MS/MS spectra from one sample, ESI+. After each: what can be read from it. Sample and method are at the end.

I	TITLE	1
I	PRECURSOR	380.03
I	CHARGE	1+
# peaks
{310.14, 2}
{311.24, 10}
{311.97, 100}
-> Reads as inorganic or metal-containing ion. Retention 876 s. CE 35.

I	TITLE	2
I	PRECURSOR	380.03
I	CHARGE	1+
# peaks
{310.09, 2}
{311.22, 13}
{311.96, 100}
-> Reads as inorganic or metal-containing ion. This scan alone may not settle the call. Retention 880 s. CE 35.

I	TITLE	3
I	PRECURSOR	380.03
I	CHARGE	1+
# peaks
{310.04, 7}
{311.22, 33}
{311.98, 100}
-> Reads as inorganic or metal-containing ion. This scan alone may not settle the call. Retention 882 s. CE 35.

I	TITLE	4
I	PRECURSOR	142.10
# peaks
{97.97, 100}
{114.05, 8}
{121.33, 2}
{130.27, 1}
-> Best ion formula, uncertain: C6H12N3O+. This scan alone may not settle the call. Retention 882 s. CE 35.

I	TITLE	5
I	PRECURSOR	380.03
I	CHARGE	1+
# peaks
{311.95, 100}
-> Reads as inorganic or metal-containing ion. This scan alone may not settle the call. Retention 884 s. CE 35.

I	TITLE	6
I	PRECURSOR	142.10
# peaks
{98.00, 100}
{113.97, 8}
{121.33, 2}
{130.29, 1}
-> Best ion formula, uncertain: C6H12N3O+. This scan alone may not settle the call. Retention 884 s. CE 35.

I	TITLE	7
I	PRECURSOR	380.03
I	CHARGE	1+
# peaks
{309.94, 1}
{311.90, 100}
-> Reads as inorganic or metal-containing ion. This scan alone may not settle the call. Retention 886 s. CE 35.

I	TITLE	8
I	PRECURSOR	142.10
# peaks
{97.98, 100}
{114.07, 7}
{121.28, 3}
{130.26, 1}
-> Best ion formula, uncertain: C6H12N3O+. This scan alone may not settle the call. Retention 886 s. CE 35.

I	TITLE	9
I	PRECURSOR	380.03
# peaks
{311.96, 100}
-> Reads as inorganic or metal-containing ion. This scan alone may not settle the call. Retention 887 s. CE 35.

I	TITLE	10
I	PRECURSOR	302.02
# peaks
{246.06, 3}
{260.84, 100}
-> Reads as inorganic or metal-containing ion. This scan alone may not settle the call. Retention 892 s. CE 35.

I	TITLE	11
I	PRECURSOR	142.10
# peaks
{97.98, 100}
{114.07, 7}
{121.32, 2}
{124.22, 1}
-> Best ion formula, uncertain: C6H12N3O+. This scan alone may not settle the call. Retention 893 s. CE 35.

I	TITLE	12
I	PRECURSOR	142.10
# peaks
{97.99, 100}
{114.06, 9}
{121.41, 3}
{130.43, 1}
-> Best ion formula, uncertain: C6H12N3O+. This scan alone may not settle the call. Retention 895 s. CE 35.

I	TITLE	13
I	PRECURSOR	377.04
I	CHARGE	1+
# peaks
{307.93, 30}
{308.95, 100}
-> Reads as inorganic or metal-containing ion. This scan alone may not settle the call. Retention 900 s. CE 35.

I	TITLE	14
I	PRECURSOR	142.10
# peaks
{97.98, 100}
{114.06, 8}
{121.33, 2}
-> Composition C6H12N3O+; not identified further. This scan alone may not settle the call. Retention 916 s. CE 35.

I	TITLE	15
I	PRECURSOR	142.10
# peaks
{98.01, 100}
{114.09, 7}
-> Composition C6H12N3O+; not identified further. This scan alone may not settle the call. Retention 921 s. CE 35.

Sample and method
MS platform: LTQ-FT (Thermo Fisher Scientific)
Run details: a blank or control run
Study: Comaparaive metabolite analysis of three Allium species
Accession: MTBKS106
